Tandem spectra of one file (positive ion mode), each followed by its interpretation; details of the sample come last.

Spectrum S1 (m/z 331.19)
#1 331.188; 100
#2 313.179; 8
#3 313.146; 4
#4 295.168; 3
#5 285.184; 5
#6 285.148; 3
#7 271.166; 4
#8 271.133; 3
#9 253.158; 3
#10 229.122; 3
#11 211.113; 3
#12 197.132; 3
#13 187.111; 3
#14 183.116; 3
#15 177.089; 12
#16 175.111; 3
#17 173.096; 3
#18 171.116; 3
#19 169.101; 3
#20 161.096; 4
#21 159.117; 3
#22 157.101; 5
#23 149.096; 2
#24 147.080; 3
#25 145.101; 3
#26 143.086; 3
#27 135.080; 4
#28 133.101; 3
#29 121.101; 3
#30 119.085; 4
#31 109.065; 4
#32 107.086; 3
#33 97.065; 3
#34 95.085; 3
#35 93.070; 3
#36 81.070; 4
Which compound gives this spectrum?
Small ions: 171.116 C13H15+, 169.101 C13H13+, 159.117 C12H15+, 157.101 C12H13+, 149.096 C10H13O+, 143.086 C11H11+, 135.080 C9H11O+, 121.101 C9H13+, 119.085 C9H11+, 109.065 C7H9O+, 107.086 C8H11+, 97.065 C6H9O+, 95.085 C7H11+, 93.070 C7H9+, 81.070 C6H9+. Eluted at 468 s.

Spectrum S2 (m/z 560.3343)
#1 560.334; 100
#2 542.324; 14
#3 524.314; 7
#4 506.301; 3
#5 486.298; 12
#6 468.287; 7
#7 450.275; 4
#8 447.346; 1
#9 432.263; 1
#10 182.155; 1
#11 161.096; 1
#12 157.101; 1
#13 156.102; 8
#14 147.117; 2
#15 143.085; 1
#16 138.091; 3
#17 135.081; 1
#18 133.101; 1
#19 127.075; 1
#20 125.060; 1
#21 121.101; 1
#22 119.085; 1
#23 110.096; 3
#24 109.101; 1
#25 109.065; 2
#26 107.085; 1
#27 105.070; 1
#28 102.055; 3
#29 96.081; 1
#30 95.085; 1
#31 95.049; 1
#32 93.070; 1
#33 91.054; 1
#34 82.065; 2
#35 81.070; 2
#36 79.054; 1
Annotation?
Small ions: 156.102 C8H14NO2+, 147.117 C11H15+, 138.091 C8H12NO+, 135.081 C9H11O+, 121.101 C9H13+, 119.085 C9H11+, 110.096 C7H12N+, 109.101 C8H13+, 109.065 C7H9O+, 107.085 C8H11+, 102.055 C4H8NO2+, 95.085 C7H11+, 95.049 C6H7O+, 93.070 C7H9+, 82.065 C5H8N+, 81.070 C6H9+, 79.054 C6H7+. Eluted at 469 s.

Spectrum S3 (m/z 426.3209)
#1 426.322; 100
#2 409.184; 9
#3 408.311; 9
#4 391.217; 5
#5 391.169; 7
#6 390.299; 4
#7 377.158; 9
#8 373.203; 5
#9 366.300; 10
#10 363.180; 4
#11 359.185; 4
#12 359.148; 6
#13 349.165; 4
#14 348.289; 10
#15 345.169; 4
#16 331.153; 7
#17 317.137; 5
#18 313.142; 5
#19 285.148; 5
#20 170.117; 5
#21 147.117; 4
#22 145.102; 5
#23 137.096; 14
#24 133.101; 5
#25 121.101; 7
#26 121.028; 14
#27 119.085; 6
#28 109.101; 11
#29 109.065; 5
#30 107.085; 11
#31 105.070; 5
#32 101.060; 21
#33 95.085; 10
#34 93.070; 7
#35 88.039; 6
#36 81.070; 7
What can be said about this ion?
Small ions: 170.117 C9H16NO2+, 147.117 C11H15+, 137.096 C9H13O+, 121.101 C9H13+, 119.085 C9H11+, 109.101 C8H13+, 109.065 C7H9O+, 107.085 C8H11+, 105.070 C8H9+, 101.060 C5H9O2+, 95.085 C7H11+, 93.070 C7H9+, 88.039 C3H6NO2+, 81.070 C6H9+. Eluted at 471 s.

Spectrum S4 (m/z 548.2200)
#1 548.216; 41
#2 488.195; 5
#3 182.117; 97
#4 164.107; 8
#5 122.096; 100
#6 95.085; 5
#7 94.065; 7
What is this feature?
Small ions: 164.107 C10H14NO+, 122.096 C8H12N+, 95.085 C7H11+, 94.065 C6H8N+. Eluted at 472 s.

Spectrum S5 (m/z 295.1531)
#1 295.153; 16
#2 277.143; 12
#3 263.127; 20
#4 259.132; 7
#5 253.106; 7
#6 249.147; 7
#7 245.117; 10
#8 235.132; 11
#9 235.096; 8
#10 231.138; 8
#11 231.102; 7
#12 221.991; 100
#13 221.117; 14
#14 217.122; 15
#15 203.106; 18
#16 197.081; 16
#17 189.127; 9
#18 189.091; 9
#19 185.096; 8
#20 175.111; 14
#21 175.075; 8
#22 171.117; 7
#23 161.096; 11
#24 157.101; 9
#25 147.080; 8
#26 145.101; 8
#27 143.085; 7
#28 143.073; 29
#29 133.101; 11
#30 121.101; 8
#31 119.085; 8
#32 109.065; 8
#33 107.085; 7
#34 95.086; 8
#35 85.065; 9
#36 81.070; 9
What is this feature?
Small ions: 171.117 C13H15+, 157.101 C12H13+, 143.085 C11H11+, 121.101 C9H13+, 119.085 C9H11+, 109.065 C7H9O+, 107.085 C8H11+, 95.086 C7H11+, 85.065 C5H9O+, 81.070 C6H9+. Eluted at 473 s.

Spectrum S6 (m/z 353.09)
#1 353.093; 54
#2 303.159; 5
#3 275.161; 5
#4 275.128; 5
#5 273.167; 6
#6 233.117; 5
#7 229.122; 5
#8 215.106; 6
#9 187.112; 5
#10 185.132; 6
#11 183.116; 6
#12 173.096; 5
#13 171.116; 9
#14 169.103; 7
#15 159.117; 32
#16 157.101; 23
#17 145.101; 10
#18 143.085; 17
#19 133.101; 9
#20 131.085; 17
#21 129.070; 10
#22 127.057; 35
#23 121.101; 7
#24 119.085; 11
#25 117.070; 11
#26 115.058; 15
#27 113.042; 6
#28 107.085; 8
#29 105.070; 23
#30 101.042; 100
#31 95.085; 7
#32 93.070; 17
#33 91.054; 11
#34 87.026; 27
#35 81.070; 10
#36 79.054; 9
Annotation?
Small ions: 171.116 C13H15+, 159.117 C12H15+, 157.101 C12H13+, 143.085 C11H11+, 131.085 C10H11+, 129.070 C10H9+, 121.101 C9H13+, 119.085 C9H11+, 117.070 C9H9+, 107.085 C8H11+, 105.070 C8H9+, 95.085 C7H11+, 93.070 C7H9+, 91.054 C7H7+, 81.070 C6H9+, 79.054 C6H7+. Eluted at 474 s.

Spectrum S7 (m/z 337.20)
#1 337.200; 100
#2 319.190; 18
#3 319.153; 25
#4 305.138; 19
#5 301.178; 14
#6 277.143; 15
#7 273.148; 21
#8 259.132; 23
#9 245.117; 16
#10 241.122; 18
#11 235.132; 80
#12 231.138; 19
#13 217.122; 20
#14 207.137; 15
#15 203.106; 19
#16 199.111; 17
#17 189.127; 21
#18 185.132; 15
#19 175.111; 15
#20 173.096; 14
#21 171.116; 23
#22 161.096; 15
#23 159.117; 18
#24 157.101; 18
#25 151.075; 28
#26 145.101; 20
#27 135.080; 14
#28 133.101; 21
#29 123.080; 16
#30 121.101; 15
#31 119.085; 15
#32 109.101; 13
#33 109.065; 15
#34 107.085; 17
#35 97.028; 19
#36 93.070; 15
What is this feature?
Small ions: 171.116 C13H15+, 159.117 C12H15+, 157.101 C12H13+, 135.080 C9H11O+, 123.080 C8H11O+, 121.101 C9H13+, 119.085 C9H11+, 109.101 C8H13+, 109.065 C7H9O+, 107.085 C8H11+, 97.028 C5H5O2+, 93.070 C7H9+. Eluted at 474 s.

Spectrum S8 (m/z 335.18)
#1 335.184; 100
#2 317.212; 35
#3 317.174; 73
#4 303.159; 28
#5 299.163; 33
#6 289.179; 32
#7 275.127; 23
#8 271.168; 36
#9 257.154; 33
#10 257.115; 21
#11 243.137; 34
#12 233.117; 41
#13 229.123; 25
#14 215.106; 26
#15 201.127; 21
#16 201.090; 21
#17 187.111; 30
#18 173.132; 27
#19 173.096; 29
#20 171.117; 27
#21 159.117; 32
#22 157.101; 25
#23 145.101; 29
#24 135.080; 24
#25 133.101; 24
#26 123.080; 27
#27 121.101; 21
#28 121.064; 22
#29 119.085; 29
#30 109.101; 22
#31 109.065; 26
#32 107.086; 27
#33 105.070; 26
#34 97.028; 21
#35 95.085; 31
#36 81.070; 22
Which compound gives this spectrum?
Probably not a sample metabolite as such: calcium adduct ion, CaC14H33NO3S+. Eluted at 475 s.

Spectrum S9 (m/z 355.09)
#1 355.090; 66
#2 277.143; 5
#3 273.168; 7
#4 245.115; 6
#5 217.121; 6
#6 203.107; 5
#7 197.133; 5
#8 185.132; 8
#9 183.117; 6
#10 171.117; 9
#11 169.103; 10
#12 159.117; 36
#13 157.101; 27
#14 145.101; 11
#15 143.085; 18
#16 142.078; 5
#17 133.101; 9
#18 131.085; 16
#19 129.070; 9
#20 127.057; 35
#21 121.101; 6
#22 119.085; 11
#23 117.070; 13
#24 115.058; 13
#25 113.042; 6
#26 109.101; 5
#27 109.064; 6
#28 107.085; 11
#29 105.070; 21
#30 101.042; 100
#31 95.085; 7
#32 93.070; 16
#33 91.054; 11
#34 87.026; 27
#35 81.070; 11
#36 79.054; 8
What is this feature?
Small ions: 143.085 C11H11+, 131.085 C10H11+, 129.070 C10H9+, 121.101 C9H13+, 119.085 C9H11+, 117.070 C9H9+, 109.101 C8H13+, 109.064 C7H9O+, 107.085 C8H11+, 105.070 C8H9+, 95.085 C7H11+, 93.070 C7H9+, 91.054 C7H7+, 81.070 C6H9+, 79.054 C6H7+. Eluted at 475 s.

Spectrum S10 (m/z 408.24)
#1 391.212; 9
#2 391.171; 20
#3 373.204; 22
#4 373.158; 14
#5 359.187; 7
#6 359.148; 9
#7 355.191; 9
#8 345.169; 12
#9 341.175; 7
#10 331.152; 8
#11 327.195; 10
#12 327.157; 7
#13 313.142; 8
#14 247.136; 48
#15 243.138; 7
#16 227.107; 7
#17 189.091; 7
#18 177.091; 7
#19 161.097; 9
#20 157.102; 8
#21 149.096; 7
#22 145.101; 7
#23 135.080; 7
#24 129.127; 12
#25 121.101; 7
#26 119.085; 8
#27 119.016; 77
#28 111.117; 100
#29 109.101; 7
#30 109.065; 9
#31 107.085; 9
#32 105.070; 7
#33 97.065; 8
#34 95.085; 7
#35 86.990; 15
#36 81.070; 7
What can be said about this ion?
Small ions: 157.102 C12H13+, 149.096 C10H13O+, 135.080 C9H11O+, 129.127 C8H17O+, 121.101 C9H13+, 119.085 C9H11+, 111.117 C8H15+, 109.101 C8H13+, 109.065 C7H9O+, 107.085 C8H11+, 105.070 C8H9+, 97.065 C6H9O+, 95.085 C7H11+, 81.070 C6H9+. Eluted at 477 s.

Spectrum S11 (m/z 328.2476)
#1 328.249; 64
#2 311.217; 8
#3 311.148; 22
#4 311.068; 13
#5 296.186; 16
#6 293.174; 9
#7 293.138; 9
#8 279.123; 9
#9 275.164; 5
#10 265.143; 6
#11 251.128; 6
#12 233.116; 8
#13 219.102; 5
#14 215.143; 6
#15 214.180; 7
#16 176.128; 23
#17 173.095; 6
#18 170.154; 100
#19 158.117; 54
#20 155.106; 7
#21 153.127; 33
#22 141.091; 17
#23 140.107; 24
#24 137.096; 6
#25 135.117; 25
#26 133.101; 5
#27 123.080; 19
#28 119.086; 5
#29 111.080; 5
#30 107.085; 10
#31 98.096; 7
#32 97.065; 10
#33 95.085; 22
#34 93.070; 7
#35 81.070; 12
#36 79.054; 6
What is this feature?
Small ions: 170.154 C10H20NO+, 158.117 C8H16NO2+, 155.106 C9H15O2+, 153.127 C10H17O+, 141.091 C8H13O2+, 140.107 C8H14NO+, 137.096 C9H13O+, 135.117 C10H15+, 123.080 C8H11O+, 119.086 C9H11+, 111.080 C7H11O+, 107.085 C8H11+, 98.096 C6H12N+, 97.065 C6H9O+, 95.085 C7H11+, 93.070 C7H9+, 81.070 C6H9+, 79.054 C6H7+. Eluted at 479 s.

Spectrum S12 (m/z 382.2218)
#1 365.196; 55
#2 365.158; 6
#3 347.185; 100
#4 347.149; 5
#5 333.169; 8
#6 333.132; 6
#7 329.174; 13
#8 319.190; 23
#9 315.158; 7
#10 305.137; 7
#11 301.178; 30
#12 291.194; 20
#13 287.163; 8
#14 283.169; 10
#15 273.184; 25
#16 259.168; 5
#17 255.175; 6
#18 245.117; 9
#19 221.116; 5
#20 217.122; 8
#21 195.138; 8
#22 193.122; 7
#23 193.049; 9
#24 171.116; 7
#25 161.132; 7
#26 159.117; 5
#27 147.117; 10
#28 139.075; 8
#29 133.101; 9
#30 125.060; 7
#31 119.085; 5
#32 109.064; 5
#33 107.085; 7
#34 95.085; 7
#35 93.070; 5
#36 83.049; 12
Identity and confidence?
Small ions: 171.116 C13H15+, 161.132 C12H17+, 159.117 C12H15+, 147.117 C11H15+, 125.060 C7H9O2+, 119.085 C9H11+, 109.064 C7H9O+, 107.085 C8H11+, 95.085 C7H11+, 93.070 C7H9+, 83.049 C5H7O+. Eluted at 479 s.

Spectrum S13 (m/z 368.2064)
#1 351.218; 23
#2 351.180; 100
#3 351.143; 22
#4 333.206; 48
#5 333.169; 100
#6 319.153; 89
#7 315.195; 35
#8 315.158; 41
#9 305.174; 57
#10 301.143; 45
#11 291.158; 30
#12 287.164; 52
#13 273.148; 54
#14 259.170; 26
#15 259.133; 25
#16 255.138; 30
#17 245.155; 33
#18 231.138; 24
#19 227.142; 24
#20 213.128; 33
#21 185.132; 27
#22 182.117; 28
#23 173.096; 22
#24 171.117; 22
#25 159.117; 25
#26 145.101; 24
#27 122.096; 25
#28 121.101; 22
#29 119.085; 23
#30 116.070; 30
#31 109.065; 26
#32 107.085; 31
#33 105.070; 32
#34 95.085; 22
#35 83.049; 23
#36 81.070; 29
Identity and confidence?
Small ions: 171.117 C13H15+, 159.117 C12H15+, 122.096 C8H12N+, 121.101 C9H13+, 119.085 C9H11+, 116.070 C5H10NO2+, 109.065 C7H9O+, 107.085 C8H11+, 105.070 C8H9+, 95.085 C7H11+, 83.049 C5H7O+, 81.070 C6H9+. Eluted at 480 s.

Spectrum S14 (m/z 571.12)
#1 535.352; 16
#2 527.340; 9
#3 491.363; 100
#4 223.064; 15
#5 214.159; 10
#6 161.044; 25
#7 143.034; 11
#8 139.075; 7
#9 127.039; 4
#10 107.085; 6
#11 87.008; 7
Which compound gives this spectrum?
Small ions: 143.034 C6H7O4+, 139.075 C8H11O2+, 107.085 C8H11+, 87.008 C3H3O3+. Eluted at 481 s.

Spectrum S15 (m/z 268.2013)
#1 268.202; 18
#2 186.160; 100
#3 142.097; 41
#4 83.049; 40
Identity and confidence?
Small ions: 142.097 C6H12N3O+, 83.049 C5H7O+. Eluted at 482 s.

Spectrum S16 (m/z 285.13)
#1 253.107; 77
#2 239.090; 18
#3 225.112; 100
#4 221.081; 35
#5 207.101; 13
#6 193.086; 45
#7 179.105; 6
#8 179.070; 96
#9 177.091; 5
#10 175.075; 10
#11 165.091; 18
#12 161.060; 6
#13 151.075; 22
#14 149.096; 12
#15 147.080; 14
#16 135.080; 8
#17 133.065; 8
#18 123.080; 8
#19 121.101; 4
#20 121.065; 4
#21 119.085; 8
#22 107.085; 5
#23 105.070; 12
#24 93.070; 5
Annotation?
Small ions: 149.096 C10H13O+, 135.080 C9H11O+, 123.080 C8H11O+, 119.085 C9H11+, 107.085 C8H11+, 105.070 C8H9+, 93.070 C7H9+. Eluted at 483 s.
